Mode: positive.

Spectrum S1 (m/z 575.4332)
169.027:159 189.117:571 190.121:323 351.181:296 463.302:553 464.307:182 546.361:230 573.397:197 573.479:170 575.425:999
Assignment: Best ion formula, uncertain: C33H60NaO6+. This scan alone may not settle the call. Some main peaks are unassigned, so the spectrum may be mixed. tR 513 s.

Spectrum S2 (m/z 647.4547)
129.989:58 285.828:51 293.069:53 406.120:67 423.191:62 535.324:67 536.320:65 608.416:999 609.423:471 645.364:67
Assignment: Best ion formula, uncertain: C42H64O3P+. This scan alone may not settle the call. tR 521 s.

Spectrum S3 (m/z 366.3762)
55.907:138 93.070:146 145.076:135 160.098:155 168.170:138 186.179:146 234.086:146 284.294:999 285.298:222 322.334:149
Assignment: Best ion formula, uncertain: C24H48NO+. This scan alone may not settle the call. Some main peaks are unassigned, so the spectrum may be mixed. tR 515 s.

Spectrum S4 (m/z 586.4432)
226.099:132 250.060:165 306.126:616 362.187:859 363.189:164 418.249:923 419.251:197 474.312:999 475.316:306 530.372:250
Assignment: Ion C36H61NO3P+, likely [M+H]+ of C36H60NO3P; structure open. Likely class: Benzene and substituted derivatives. tR 520 s.
Peaks: 250.060 = C12H13NO3P+; 362.187 = C20H29NO3P+; 418.249 = C24H37NO3P+; 474.312 = C28H45NO3P+; 530.372 = C32H53NO3P+ (C4H8 lost)
Structure candidates for C36H60NO3P [M+H]+, most likely first: CCCCN(CCCC)P(=O)(Oc1ccc(C(C)(C)C)cc1C(C)(C)C)Oc1ccc(C(C)(C)C)cc1C(C)(C)C (in silico) 11%; CC(C)(C)c1cc(C(C)(C)C)c(OP(N)(=O)Oc2c(C(C)(C)C)cc(C(C)(C)C)cc2C(C)(C)C)c(C(C)(C)C)c1 (in silico) 3%; other 86%

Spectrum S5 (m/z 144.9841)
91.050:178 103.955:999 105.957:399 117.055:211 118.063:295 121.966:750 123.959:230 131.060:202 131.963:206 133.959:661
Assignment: Reads as inorganic or metal-containing ion. tR 526 s.

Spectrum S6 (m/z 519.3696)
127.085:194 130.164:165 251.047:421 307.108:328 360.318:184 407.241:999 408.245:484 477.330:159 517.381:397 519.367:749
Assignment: Best ion formula, uncertain: C29H52NaO6+. This scan alone may not settle the call. Some main peaks are unassigned, so the spectrum may be mixed. tR 512 s.

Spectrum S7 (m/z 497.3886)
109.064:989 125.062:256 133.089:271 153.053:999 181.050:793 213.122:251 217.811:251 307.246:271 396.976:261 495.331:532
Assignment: Best ion formula, uncertain: C29H53O6+. This ion alone may not settle the call. Some main peaks are unassigned, so the spectrum may be mixed. tR 514 s.

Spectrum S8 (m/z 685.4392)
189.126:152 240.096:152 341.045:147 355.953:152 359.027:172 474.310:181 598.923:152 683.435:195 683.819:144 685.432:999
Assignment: The ion is C42H63NaO4P+. This ion alone may not settle the call. tR 518 s.

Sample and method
MS platform: maXis
Run type: standard
Dose: 10 µM
Extract: methanol
Title: NIH Pharmacologically Active Library
